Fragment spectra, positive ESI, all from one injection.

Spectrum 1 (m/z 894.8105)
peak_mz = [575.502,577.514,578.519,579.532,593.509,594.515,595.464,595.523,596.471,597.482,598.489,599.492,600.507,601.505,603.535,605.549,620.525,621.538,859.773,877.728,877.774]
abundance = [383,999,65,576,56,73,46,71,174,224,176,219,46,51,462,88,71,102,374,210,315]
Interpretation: Ion formula C55H108NO7+; adduct and structure open. A better scan would help confirm this. It comes off at 9.7 min.

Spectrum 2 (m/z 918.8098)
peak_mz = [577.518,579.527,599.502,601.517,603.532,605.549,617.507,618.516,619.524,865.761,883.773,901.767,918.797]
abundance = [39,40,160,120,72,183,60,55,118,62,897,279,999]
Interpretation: Ion formula probably C57H108NO7+. It comes off at 9.7 min.
Peaks:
- m/z 577.518 C37H69O4+
- m/z 601.517 C39H69O4+
- m/z 603.532 C39H71O4+
- m/z 605.549 C39H73O4+
- m/z 865.761 C57H101O5+ loss of 2 H2O + NH3
- m/z 883.773 C57H103O6+ loss of H2O + NH3

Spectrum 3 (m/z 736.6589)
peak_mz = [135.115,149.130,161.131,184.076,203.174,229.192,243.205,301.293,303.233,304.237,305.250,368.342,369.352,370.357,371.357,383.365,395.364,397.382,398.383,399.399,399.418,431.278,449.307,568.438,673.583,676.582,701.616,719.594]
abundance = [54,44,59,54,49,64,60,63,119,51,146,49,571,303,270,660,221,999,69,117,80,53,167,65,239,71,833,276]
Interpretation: Ion formula probably C49H86NO3+. Estimated probability 0.59. It comes off at 9.7 min.
Peaks:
- m/z 184.076 C12H10NO+
- m/z 303.233 C20H31O2+
- m/z 305.250 C20H33O2+
- m/z 369.352 C27H45+
- m/z 371.357 C26H45N+•
- m/z 383.365 C28H47+
- m/z 397.382 C29H49+
- m/z 399.399 C29H51+
- m/z 399.418 C26H55O2+

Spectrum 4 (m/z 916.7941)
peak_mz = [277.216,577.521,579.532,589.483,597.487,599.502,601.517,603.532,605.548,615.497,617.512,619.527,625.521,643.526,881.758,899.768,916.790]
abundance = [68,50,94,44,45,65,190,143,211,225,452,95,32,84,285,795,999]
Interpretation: Neutral losses: NH3 to 899.768, H2O + NH3 to 881.758. No confident formula. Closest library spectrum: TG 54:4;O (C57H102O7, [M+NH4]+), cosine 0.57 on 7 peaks; too weak to name it. It comes off at 9.7 min.

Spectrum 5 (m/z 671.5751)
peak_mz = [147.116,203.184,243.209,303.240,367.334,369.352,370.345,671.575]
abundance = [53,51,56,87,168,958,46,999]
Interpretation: A weak lead: CE 20:5, C47H74O2, [M+H]+. Estimated probability 0.54. It comes off at 9.8 min.
Peaks:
- m/z 367.334 C27H43+
- m/z 369.352 C27H45+
- m/z 671.575 C47H75O2+ (precursor)

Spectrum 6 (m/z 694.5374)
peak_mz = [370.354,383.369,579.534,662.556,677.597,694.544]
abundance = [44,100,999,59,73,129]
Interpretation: Ion formula probably C37H77NO8P+. A better scan would help confirm this. It comes off at 9.8 min.

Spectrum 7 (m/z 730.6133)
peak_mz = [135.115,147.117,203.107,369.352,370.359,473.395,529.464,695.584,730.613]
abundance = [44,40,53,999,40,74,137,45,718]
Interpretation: Likely the lipid CE 22:6;O (C49H76O3, [M+NH4]+). Estimated probability 0.79. It comes off at 9.8 min.
Peaks:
- m/z 147.117 C11H15+
- m/z 203.107 C13H15O2+
- m/z 369.352 C27H45+
- m/z 529.464 C35H61O3+
- m/z 730.613 C49H80NO3+ (precursor)

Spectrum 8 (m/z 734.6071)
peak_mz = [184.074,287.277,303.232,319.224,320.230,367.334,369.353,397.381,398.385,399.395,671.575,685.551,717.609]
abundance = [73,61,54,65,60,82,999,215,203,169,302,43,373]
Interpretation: Ion formula probably C48H80NO4+. Estimated probability 0.68. It comes off at 9.8 min.
Peaks:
- m/z 303.232 C20H31O2+
- m/z 367.334 C27H43+
- m/z 369.353 C27H45+
- m/z 397.381 C29H49+
- m/z 671.575 C47H75O2+ loss of CH5NO2
- m/z 717.609 C48H79NO3+•

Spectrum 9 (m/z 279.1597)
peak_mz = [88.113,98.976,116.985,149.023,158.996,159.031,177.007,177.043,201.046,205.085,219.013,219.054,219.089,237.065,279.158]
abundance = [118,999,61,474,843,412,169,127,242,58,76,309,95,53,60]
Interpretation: Reads as calcium adduct ion (CaC10H27N2O4+). Estimated probability 0.73. It comes off at 9.8 min.

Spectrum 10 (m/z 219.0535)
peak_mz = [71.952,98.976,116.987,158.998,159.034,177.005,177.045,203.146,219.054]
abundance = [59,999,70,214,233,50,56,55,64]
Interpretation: Reads as metal adduct ion. Estimated probability 0.60. It comes off at 9.8 min.

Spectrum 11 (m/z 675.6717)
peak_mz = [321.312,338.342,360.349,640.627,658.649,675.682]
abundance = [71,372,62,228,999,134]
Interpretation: Neutral losses: NH3 to 658.649. Tentative formulas, best first: C44H87N2O2+ (score 0.35, explains 76%). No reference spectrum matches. It comes off at 9.9 min.

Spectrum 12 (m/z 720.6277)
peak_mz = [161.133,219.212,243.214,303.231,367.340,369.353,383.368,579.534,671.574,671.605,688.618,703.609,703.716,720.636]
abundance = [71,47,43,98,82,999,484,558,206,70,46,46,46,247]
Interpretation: Ion formula probably C48H82NO3+. A better scan would help confirm this. Estimated probability 0.87. It comes off at 10.0 min.
Peaks:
- m/z 161.133 C12H17+
- m/z 219.212 C16H27+
- m/z 303.231 C20H31O2+
- m/z 369.353 C27H45+
- m/z 383.368 C28H47+
- m/z 579.534 C40H69NO+•
- m/z 671.574 C47H75O2+ loss of CH7NO
- m/z 720.636 C48H82NO3+ (precursor)

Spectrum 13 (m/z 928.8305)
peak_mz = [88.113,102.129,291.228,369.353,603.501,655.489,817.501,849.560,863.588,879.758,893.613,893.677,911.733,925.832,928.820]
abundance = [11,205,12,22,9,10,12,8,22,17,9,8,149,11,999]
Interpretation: Ion formula probably C59H110NO6+. Estimated probability 0.80. It comes off at 10.0 min.
Peaks:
- m/z 369.353 C27H45+
- m/z 603.501 C38H67O5+

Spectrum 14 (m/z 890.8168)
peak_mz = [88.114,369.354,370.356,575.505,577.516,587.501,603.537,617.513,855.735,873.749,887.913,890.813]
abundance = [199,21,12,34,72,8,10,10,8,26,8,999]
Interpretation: Ion formula C56H108NO6+; adduct and structure open. A better scan would help confirm this. It comes off at 10.2 min.

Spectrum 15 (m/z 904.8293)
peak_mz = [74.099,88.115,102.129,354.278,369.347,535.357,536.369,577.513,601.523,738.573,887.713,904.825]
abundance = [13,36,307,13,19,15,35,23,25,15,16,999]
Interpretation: Ion formula probably C57H110NO6+. A better scan would help confirm this. Estimated probability 0.89. It comes off at 10.2 min.
Peaks:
- m/z 354.278 C24H36NO+
- m/z 904.825 C57H110NO6+ (precursor)

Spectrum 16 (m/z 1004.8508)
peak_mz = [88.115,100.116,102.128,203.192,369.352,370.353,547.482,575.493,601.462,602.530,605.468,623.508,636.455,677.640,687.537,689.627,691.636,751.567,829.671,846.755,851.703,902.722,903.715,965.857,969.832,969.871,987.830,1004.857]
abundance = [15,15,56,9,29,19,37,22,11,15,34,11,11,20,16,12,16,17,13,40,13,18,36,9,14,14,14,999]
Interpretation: Neutral losses: NH3 to 987.830. Low-mass fragments fit 102.128 C6H16N+. No confident formula. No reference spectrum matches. It comes off at 10.2 min.

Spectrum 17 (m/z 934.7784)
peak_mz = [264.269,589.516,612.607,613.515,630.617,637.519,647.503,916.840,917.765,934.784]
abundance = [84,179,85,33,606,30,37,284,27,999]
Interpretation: Ion formula probably C60H104NO6+. Estimated probability 0.89. It comes off at 10.3 min.
Peaks:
- m/z 264.269 C18H34N+
- m/z 612.607 C42H78NO+
- m/z 630.617 C42H80NO2+
- m/z 637.519 C42H69O4+
- m/z 647.503 C43H67O4+
- m/z 917.765 C60H101O6+ loss of NH3
- m/z 934.784 C60H104NO6+ (precursor)

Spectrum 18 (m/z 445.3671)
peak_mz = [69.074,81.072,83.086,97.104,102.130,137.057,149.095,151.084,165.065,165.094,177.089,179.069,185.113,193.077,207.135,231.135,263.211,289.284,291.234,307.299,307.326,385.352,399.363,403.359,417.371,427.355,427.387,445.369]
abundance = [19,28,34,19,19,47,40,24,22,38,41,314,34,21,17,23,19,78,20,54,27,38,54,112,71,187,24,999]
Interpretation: Ion formula C29H49O3+; adduct and structure open. It comes off at 10.3 min.

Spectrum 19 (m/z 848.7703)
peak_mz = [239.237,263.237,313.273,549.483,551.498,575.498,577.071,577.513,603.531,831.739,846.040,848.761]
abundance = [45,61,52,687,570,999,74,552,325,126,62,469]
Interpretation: Ion formula C53H102NO6+; adduct and structure open. A better scan would help confirm this. It comes off at 10.4 min.

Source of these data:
Organism or sample type: Rattus norvegicus
Study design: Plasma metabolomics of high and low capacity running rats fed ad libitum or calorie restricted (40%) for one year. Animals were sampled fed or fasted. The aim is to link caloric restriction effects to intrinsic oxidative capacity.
Method: reversed phase LC-QTOF
Material: plasma
Feeding state: Fed
Time: 52 weeks of diet
Treatment: ad libitum feeding
Genotype: high capacity runner
Data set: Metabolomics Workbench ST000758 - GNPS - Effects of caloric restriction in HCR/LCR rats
